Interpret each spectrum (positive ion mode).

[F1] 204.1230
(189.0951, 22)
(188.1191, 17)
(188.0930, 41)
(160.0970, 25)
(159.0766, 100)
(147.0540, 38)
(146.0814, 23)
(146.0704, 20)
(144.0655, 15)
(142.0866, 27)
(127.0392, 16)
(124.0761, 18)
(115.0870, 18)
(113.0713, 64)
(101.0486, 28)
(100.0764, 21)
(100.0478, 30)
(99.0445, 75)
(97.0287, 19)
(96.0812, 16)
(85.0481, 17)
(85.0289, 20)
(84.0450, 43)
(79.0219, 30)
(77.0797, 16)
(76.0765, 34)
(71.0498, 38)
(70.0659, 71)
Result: Best ion formula, uncertain: C9H18NO4+. RT = 85 s.
Assigned peaks: 188.0930 = C8H14NO4+ (CH4 lost); 160.0970 = C7H14NO3+ (C2H4O lost); 146.0814 = C6H12NO3+ (C3H6O lost); 144.0655 = C6H10NO3+ (C3H8O lost); 142.0866 = C7H12NO2+ (C2H6O2 lost); 127.0392 = C6H7O3+ (C3H11NO lost); 124.0761 = C7H10NO+ (C2H8O3 lost); 100.0764 = C5H10NO+; 99.0445 = C5H7O2+; 97.0287 = C5H5O2+; 96.0812 = C6H10N+; 85.0289 = C4H5O2+; 84.0450 = C4H6NO+; 76.0765 = C3H10NO+; 71.0498 = C4H7O+; 70.0659 = C4H8N+

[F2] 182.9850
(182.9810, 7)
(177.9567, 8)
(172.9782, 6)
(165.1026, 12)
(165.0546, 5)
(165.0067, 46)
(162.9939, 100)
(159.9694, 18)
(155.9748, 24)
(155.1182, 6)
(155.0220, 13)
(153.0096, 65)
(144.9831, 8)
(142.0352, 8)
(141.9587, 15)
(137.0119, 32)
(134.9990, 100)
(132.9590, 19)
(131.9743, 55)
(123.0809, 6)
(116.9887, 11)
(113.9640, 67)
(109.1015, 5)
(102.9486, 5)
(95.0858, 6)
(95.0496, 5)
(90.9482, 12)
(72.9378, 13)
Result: Reads as inorganic or metal-containing ion. This scan alone may not settle the call. RT = 48 s

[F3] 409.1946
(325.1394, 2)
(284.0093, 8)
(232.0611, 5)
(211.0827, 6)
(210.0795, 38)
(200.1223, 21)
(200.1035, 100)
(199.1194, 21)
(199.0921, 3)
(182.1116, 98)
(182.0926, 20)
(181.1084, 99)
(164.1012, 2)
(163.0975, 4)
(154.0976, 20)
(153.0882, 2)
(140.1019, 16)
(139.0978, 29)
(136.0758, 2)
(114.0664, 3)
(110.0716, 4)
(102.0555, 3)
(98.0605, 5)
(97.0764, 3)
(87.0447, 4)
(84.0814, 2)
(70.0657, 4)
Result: Low-mass fragments fit 154.0976 C7H12N3O+, 139.0978 C6H11N4+. RT = 79 s

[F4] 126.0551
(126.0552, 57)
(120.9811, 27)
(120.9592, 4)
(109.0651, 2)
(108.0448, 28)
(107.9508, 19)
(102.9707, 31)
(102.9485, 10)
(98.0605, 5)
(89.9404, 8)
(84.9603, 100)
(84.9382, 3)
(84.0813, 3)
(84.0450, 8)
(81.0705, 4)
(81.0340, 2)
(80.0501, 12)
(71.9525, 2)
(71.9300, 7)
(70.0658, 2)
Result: Ion C6H8NO2+, likely [M+H]+ of C6H7NO2; structure open. RT = 46 s

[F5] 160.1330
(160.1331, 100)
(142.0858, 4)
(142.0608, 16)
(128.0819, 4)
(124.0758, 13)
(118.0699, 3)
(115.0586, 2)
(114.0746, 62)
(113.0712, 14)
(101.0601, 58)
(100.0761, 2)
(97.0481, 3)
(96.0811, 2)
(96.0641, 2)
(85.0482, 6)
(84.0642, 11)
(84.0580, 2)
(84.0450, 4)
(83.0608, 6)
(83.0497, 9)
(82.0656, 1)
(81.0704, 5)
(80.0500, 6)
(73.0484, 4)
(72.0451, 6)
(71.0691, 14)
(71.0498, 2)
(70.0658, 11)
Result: Best ion formula, uncertain: C8H18NO2+. RT = 71 s

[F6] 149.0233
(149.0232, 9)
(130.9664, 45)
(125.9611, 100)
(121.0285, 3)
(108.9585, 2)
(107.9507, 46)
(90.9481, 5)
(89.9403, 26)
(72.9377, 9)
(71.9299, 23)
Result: Reads as inorganic or metal-containing ion. RT = 45 s

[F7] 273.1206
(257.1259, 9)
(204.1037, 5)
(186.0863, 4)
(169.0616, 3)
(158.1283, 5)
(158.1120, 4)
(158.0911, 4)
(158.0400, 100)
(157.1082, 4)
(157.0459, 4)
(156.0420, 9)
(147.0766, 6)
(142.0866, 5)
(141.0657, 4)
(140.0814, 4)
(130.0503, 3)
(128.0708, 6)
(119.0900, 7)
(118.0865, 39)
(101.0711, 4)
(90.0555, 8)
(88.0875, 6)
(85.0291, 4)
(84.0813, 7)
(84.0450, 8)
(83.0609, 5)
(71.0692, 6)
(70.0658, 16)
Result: Low-mass fragments fit 147.0766 C5H11N2O3+, 128.0708 C6H10NO2+, 118.0865 C5H12NO2+, 90.0555 C3H8NO2+, 88.0875 C3H10N3+, 84.0813 C5H10N+, 84.0450 C4H6NO+. RT = 70 s

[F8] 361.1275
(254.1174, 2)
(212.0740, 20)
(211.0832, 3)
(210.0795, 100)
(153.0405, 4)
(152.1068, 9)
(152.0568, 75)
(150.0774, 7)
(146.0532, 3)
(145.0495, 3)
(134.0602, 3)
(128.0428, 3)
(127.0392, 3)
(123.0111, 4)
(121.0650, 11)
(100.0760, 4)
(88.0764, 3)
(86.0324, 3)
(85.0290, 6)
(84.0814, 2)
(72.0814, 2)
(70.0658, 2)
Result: Low-mass fragments fit 152.1068 C9H14NO+, 150.0774 C6H8N5+, 121.0650 C8H9O+, 85.0290 C4H5O2+. RT = 81 s

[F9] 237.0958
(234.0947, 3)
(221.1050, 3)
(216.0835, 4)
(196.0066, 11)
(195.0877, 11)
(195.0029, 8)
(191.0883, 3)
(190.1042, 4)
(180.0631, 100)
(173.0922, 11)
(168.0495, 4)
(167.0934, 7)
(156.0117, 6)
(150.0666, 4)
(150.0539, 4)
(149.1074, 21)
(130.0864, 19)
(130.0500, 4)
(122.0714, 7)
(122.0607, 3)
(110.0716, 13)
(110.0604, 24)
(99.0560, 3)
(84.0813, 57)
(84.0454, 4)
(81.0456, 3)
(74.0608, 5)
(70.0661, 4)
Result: Low-mass fragments fit 173.0922 C7H13N2O3+, 167.0934 C7H11N4O+, 130.0864 C6H12NO2+, 122.0714 C6H8N3+, 110.0716 C5H8N3+, 110.0604 C6H8NO+, 84.0813 C5H10N+. Possible markers: 84.0813 (lysine or pipecolate immonium). RT = 66 s

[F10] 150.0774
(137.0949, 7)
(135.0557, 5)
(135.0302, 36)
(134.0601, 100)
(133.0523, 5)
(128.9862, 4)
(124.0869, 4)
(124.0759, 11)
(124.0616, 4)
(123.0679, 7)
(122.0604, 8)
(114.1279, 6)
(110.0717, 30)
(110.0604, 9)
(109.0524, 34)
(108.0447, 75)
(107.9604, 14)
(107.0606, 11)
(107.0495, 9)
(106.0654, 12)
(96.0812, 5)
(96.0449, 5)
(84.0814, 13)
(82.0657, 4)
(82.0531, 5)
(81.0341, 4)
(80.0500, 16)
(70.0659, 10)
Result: Best ion formula, uncertain: C6H8N5+. This spectrum alone may not be enough to confirm it. Much of the strong signal is not assigned to this ion. RT = 69 s

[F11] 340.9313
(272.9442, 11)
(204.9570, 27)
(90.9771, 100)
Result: Reads as inorganic or metal-containing ion. RT = 59 s

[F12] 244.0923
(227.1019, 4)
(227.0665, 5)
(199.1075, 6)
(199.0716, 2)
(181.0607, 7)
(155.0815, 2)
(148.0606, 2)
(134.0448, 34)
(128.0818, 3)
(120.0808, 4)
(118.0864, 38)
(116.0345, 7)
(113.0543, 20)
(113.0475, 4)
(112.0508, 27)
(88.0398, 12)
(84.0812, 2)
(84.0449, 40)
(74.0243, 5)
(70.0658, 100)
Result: Best ion formula, uncertain: C9H14N3O5+. RT = 71 s.
Assigned peaks: 227.0665 = C9H11N2O5+ (NH3 lost); 181.0607 = C8H9N2O3+ (CH5NO2 lost); 134.0448 = C4H8NO4+; 120.0808 = C8H10N+; 118.0864 = C5H12NO2+; 116.0345 = C4H6NO3+; 112.0508 = C4H6N3O+; 88.0398 = C3H6NO2+; 84.0449 = C4H6NO+; 74.0243 = C2H4NO2+; 70.0658 = C4H8N+

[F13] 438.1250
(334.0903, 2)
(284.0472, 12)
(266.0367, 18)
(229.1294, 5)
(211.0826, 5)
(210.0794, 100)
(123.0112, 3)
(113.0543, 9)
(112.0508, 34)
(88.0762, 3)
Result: Low-mass fragments fit 112.0508 C4H6N3O+. Tentative formulas, best first: C17H20N5O9+ 0.19. RT = 84 s

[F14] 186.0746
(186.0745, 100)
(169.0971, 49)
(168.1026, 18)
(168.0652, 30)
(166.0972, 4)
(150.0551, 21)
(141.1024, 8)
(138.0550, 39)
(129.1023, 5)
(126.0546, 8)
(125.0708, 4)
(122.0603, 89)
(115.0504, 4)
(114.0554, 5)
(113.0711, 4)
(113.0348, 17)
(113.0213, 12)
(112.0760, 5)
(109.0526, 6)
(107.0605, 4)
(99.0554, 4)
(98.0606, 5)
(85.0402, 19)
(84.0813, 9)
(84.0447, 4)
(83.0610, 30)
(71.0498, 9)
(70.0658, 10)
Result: Mass differences fit H2O to 168.0652. Low-mass fragments fit 138.0550 C7H8NO2+, 122.0603 C7H8NO+, 114.0554 C5H8NO2+, 113.0348 C4H5N2O2+, 112.0760 C6H10NO+, 84.0813 C5H10N+, 83.0610 C4H7N2+. RT = 63 s

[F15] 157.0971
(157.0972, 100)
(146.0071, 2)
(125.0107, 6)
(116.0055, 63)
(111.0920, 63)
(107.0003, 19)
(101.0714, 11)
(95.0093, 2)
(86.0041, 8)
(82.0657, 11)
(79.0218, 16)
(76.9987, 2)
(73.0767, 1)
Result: The ion is C7H13N2O2+. This scan alone may not settle the call. RT = 84 s

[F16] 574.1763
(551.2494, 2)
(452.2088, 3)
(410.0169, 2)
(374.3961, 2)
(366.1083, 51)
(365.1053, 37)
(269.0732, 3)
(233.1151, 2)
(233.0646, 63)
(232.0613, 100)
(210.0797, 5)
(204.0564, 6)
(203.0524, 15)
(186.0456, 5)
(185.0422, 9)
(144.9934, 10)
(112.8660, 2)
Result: Tentative formulas, best first: C32H27F3N3O2S+ 0.55. Top candidate: [M+H]+ of C32H26F3N3O2S. If C32H27F3N3O2S+: peaks explained: 203.0524 C12H11OS+, 186.0456 C10H5FN3+, 185.0422 C12H9S+, 144.9934 C3H4F3OS+. RT = 87 s

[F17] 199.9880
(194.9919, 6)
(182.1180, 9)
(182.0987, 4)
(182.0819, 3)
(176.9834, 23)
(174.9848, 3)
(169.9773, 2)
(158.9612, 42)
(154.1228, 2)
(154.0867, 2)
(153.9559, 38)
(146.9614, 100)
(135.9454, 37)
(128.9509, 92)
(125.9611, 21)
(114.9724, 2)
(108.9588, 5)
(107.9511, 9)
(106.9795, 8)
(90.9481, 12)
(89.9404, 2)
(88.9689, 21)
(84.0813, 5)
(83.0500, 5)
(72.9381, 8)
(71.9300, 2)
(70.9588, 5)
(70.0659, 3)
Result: Reads as inorganic or metal-containing ion. RT = 46 s

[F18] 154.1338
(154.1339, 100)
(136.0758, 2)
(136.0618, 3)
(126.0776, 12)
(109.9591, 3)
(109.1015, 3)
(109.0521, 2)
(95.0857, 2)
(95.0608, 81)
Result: Ion C8H16N3+, likely [M+H]+ of C8H15N3; structure open. RT = 64 s.
Assigned peaks: 154.1339 = C8H16N3+ (precursor); 95.0608 = C5H7N2+ (C3H9N lost)
Chance of each structure: N-[2-(1H-imidazol-5-yl)ethyl]propan-2-amine, CC(C)NCCc1cnc[nH]1 as [M+H]+, p=13%; 2-(1H-imidazol-5-yl)ethyl-trimethylazanium, C[N+](C)(C)CCc1cnc[nH]1 as [M]+, p=5%; other, p=82%

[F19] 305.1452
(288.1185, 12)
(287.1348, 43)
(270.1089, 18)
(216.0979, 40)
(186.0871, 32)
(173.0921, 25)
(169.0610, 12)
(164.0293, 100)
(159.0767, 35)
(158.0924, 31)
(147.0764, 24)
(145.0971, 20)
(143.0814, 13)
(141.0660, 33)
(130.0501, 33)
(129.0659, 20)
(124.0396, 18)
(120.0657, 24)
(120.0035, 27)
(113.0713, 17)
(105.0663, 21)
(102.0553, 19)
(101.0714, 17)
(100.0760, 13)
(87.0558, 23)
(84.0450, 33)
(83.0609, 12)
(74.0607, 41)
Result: Best ion formula, uncertain: C11H21N4O6+. RT = 67 s.
Assigned peaks: 288.1185 = C11H18N3O6+ (NH3 lost); 287.1348 = C11H19N4O5+ (H2O lost); 270.1089 = C11H16N3O5+ (H2O + NH3 lost); 216.0979 = C8H14N3O4+ (C3H7NO2 lost); 186.0871 = C7H12N3O3+; 173.0921 = C7H13N2O3+; 169.0610 = C7H9N2O3+; 159.0767 = C6H11N2O3+; 158.0924 = C6H12N3O2+; 147.0764 = C5H11N2O3+; 145.0971 = C6H13N2O2+; 143.0814 = C6H11N2O2+; 141.0660 = C6H9N2O2+; 130.0501 = C5H8NO3+; 129.0659 = C5H9N2O2+; 124.0396 = C6H6NO2+; 120.0657 = C4H10NO3+; 113.0713 = C5H9N2O+; 105.0663 = C3H9N2O2+; 102.0553 = C4H8NO2+; 101.0714 = C4H9N2O+; 100.0760 = C5H10NO+; 87.0558 = C3H7N2O+; 84.0450 = C4H6NO+; 83.0609 = C4H7N2+; 74.0607 = C3H8NO+

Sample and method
Sample origin: Streptomyces sp. 11-1-2
Instrument: Q Exactive
Material: agar culture ethyl acetate extract
Time: 14 days
Medium: yeast extract-malt extract-starch agar
Genotype: wild type
Strain: 11-1-2
Data set: Metabolomics of plant pathogen Streptomyces sp. 11-1-2
Accession: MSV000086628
